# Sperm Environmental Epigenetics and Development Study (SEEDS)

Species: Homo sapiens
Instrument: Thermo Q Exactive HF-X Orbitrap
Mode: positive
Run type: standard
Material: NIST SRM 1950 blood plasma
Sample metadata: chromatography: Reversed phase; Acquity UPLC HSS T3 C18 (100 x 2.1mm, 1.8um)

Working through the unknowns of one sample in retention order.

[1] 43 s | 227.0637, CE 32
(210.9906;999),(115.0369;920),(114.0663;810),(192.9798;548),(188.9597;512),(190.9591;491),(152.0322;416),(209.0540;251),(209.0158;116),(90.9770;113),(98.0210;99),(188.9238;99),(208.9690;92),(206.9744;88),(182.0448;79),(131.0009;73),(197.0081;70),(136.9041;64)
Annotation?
The ion is C7H12N2NaO5+. This ion alone may not settle the call. The spectrum may be mixed.

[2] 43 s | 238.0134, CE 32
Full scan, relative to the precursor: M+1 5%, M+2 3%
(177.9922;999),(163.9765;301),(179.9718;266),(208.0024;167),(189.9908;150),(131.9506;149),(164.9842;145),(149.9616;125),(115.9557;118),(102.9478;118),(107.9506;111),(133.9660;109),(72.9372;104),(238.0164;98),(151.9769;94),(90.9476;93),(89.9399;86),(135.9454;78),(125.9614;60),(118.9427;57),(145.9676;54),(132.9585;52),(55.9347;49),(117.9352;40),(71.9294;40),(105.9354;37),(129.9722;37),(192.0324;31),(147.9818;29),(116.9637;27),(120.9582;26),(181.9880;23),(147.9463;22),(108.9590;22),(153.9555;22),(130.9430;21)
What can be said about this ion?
Likely inorganic or metal-containing ion. Estimated probability 0.80.

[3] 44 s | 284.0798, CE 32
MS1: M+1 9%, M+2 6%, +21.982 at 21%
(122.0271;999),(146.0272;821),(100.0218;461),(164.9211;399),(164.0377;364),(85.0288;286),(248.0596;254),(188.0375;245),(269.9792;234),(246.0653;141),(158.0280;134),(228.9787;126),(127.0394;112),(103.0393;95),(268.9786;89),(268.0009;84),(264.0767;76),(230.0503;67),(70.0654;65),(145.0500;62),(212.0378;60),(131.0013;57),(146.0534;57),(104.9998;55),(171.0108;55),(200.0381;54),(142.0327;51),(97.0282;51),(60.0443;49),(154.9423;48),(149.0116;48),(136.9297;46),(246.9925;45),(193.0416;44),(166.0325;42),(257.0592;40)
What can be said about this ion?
Neutral losses: 2 H2O to 248.0596, C6H10O5 to 122.0271. Ranked ion formulas (unconfirmed): C9H18NO7S+, score 0.80. If right, neutral C9H17NO7S, [M+H]+. If C9H18NO7S+: assigned ions: 248.0596 C9H14NO5S+, 246.0653 C6H16NO7S+, 212.0378 C9H10NO3S+, 200.0381 C8H10NO3S+, 188.0375 C7H10NO3S+, 171.0108 C7H7O3S+, 166.0325 C8H8NOS+, 164.0377 C5H10NO3S+, 158.0280 C6H8NO2S+, 146.0272 C5H8NO2S+, 145.0500 C6H9O4+, 142.0327 C6H8NOS+, 127.0394 C6H7O3+, 122.0271 C3H8NO2S+, 104.9998 C3H5O2S+, 103.0393 C4H7O3+, 100.0218 C4H6NS+, 97.0282 C5H5O2+, 85.0288 C4H5O2+, 70.0654 C4H8N+, 60.0443 C2H6NO+.

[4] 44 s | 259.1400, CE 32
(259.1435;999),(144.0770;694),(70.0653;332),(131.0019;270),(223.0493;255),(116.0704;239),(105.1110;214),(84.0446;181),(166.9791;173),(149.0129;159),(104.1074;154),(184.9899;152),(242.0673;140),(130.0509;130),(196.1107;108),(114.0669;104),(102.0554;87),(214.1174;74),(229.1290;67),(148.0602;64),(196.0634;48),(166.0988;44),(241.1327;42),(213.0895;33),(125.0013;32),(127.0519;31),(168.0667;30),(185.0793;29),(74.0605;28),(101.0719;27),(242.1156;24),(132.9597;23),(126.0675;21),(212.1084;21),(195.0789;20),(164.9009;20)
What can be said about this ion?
Fragments with one fitting formula: 144.0770 C5H10N3O2+, 116.0704 C5H10NO2+, 104.1074 C5H14NO+, 102.0554 C4H8NO2+, 84.0446 C4H6NO+, 70.0653 C4H8N+. Possible markers: 104.1074 (choline), 84.0446 (glutamate or glutamine fragment), 70.0653 (proline immonium). The spectrum may be mixed.

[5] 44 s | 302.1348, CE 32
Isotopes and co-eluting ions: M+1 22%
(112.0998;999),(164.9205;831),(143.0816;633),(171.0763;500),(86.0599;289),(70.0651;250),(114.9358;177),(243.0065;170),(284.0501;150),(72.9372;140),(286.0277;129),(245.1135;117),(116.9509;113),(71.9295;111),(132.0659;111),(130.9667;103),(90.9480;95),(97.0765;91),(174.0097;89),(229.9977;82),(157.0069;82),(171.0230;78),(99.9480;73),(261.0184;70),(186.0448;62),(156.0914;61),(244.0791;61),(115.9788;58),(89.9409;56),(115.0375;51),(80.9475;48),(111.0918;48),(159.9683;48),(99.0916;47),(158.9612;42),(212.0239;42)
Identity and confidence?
Ion formula probably C12H20N3O6+. Estimated probability 0.53.
Peak formulas, by exact mass: m/z 245.1135 C10H17N2O5+ (loss of C2H3NO) | m/z 171.0763 C7H11N2O3+ | m/z 143.0816 C6H11N2O2+ | m/z 132.0659 C5H10NO3+ | m/z 111.0918 C6H11N2+ | m/z 99.0916 C5H11N2+ | m/z 97.0765 C5H9N2+ | m/z 86.0599 C4H8NO+ | m/z 70.0651 C4H8N+

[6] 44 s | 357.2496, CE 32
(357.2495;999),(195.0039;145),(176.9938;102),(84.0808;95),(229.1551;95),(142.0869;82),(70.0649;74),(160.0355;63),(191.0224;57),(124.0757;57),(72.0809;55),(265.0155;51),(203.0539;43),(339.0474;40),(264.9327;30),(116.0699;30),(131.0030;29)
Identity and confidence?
Fragments with one fitting formula: 142.0869 C7H12NO2+, 124.0757 C7H10NO+, 84.0808 C5H10N+, 72.0809 C4H10N+, 70.0649 C4H8N+. Possible markers: 84.0808 (lysine or pipecolate immonium), 70.0649 (proline immonium). The spectrum may be mixed.

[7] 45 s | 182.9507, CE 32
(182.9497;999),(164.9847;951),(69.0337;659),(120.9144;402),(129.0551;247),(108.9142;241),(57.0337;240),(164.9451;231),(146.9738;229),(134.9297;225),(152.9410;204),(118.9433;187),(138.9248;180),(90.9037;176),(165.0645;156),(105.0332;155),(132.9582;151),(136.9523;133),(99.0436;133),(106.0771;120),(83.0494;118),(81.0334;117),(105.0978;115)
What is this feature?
Neutral losses: CH2O to 152.9410, HCl to 146.9738.

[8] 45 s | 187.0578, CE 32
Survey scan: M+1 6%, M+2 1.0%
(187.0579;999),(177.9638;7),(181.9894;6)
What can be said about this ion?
The ion is C6H12NaO5+. This ion alone may not settle the call.

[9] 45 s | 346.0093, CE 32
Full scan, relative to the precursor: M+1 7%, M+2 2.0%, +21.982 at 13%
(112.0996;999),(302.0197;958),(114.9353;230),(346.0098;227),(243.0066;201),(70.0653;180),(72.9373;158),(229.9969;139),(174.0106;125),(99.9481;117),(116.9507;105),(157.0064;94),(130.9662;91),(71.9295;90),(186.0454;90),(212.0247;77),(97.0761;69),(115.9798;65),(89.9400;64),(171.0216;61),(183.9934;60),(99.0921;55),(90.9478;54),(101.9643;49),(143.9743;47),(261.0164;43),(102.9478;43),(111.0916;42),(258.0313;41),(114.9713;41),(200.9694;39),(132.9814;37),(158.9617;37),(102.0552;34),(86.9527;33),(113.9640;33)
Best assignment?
Probably not a sample metabolite as such: iron adduct ion, FeC10H14N2O8+. Estimated probability 0.72.

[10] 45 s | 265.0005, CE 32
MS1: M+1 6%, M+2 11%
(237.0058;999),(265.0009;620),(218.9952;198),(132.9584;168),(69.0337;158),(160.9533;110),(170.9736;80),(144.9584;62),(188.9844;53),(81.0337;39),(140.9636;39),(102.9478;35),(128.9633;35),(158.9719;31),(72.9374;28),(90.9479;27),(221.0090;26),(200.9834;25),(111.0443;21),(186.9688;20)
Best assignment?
Neutral losses: CO to 237.0058, CH2O2 to 218.9952, C5H8O4 to 132.9584. Fragments with one fitting formula: 69.0337 C4H5O+. Ranked ion formulas (unconfirmed): C6H12NaO6P2+, score 0.10.

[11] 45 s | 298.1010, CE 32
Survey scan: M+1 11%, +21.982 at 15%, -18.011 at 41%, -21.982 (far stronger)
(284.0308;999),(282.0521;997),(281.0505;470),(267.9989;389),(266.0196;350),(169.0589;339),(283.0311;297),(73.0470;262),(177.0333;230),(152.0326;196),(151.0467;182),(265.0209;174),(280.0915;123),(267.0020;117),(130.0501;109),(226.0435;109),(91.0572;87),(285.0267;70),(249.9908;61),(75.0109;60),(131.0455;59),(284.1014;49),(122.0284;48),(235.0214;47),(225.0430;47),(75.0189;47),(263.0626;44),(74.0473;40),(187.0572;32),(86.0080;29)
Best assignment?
Neutral losses: H2O to 280.0915, C5H7NO3 to 169.0589. Fragments with one fitting formula: 130.0501 C5H8NO3+.

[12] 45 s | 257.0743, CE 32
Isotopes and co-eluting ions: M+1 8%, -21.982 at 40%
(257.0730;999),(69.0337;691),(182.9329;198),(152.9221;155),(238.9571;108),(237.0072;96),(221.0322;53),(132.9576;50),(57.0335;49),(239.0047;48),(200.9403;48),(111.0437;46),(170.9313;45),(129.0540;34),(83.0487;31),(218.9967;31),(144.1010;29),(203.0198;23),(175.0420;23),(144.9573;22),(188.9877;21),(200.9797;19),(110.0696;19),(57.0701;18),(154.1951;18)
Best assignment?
Fragments with one fitting formula: 69.0337 C4H5O+, 57.0335 C3H5O+.

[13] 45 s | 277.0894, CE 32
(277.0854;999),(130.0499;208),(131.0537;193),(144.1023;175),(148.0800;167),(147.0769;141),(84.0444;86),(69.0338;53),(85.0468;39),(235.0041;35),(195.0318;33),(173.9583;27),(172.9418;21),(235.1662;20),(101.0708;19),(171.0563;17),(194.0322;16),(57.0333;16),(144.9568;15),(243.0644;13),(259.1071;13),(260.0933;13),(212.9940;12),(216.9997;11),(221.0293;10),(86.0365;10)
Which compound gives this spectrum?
Fragments with one fitting formula: 147.0769 C5H11N2O3+, 130.0499 C5H8NO3+, 101.0708 C4H9N2O+, 84.0444 C4H6NO+, 69.0338 C4H5O+, 57.0333 C3H5O+. Possible markers: 84.0444 (glutamate or glutamine fragment). The spectrum may be mixed.

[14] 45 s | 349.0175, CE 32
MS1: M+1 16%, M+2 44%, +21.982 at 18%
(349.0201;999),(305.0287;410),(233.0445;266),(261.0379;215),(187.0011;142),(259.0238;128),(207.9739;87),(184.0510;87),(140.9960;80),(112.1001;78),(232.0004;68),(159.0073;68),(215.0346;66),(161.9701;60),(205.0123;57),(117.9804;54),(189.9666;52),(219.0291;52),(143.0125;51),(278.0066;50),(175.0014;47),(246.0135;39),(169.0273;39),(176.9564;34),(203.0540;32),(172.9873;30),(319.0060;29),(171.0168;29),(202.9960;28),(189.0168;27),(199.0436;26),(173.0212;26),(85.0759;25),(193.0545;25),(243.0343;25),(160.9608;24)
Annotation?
Neutral losses: CO2 to 305.0287. Fragments with one fitting formula: 85.0759 C4H9N2+.

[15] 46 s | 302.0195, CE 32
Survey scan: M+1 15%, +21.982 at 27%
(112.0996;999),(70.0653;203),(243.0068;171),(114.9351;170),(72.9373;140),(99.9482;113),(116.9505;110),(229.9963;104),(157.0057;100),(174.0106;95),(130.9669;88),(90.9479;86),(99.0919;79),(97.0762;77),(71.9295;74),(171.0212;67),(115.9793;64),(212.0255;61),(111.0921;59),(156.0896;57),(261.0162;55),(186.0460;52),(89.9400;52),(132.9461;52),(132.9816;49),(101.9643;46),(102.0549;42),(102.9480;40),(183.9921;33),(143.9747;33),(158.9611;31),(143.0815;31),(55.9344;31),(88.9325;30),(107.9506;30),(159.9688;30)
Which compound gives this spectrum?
Fragments with one fitting formula: 99.0919 C5H11N2+, 97.0762 C5H9N2+, 70.0653 C4H8N+. Possible markers: 70.0653 (proline immonium).

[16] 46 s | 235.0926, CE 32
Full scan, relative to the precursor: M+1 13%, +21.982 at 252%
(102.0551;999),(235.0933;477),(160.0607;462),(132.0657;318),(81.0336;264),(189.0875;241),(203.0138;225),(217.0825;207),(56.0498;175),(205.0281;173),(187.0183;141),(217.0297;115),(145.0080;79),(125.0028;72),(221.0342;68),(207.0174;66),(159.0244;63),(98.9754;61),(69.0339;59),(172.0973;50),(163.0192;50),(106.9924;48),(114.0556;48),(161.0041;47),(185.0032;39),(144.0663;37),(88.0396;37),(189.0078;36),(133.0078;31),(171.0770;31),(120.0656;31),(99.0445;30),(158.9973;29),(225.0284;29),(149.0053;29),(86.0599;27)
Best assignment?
[M+H]+ of C8H14N2O6; best candidate, uncertain: Ethylenediaminetriacetic acid, O=C(O)CNCCN(CC(=O)O)CC(=O)O. Estimated probability 0.66.
Ranked candidates for C8H14N2O6 [M+H]+: Ethylenediaminetriacetic acid, O=C(O)CNCCN(CC(=O)O)CC(=O)O: 66% | none of these: 34%
Peak formulas, by exact mass: m/z 235.0933 C8H15N2O6+ precursor | m/z 217.0825 C8H13N2O5+ (loss of H2O) | m/z 189.0875 C7H13N2O4+ (loss of CH2O2) | m/z 160.0607 C6H10NO4+ (loss of C2H5NO2) | m/z 132.0657 C5H10NO3+ | m/z 114.0556 C5H8NO2+ | m/z 102.0551 C4H8NO2+ | m/z 81.0336 C5H5O+ | m/z 69.0339 C4H5O+ | m/z 56.0498 C3H6N+
